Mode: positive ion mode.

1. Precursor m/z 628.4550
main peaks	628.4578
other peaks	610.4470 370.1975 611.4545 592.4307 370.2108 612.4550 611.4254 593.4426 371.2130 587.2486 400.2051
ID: Ion formula probably C33H62N3O8+. Observed at 5.8 min.
Peaks: 370.1975 C17H28N3O6+ | 370.2108 C18H30N2O6+• | 592.4307 C33H58N3O6+ (loss of 2 H2O) | 593.4426 C33H59N3O6+• | 611.4254 C33H59N2O8+ (loss of NH3) | 611.4545 C33H61N3O7+• | 628.4578 C33H62N3O8+ precursor

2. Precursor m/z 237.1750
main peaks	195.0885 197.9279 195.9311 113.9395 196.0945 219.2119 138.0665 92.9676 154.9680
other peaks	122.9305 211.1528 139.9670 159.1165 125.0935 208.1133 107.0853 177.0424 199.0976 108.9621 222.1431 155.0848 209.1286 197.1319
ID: Formula: undetermined. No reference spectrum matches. Observed at 5.7 min.

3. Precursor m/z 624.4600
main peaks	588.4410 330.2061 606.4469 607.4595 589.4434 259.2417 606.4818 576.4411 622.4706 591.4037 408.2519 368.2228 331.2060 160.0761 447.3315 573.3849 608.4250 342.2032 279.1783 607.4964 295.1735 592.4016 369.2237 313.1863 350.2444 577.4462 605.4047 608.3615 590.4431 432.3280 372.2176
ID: Tentative formulas, best first: C34H62N3O7+ (65% of fragment height). If right, neutral C34H61N3O7, [M+H]+. Under C34H62N3O7+: peaks explained: 606.4469 C34H60N3O6+, 588.4410 C34H58N3O5+, 576.4411 C33H58N3O5+, 447.3315 C24H47O7+, 350.2444 C19H32N3O3+, 342.2032 C16H28N3O5+, 331.2060 C24H27O+, 330.2061 C20H28NO3+, 259.2417 C19H31+, 160.0761 C10H10NO+. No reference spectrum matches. Observed at 5.7 min.

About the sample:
Organism or sample type: Lecanicillium psalliotae
MS platform: Xevo TQ MS
Run details: strain: H35; medium: coffee
Title: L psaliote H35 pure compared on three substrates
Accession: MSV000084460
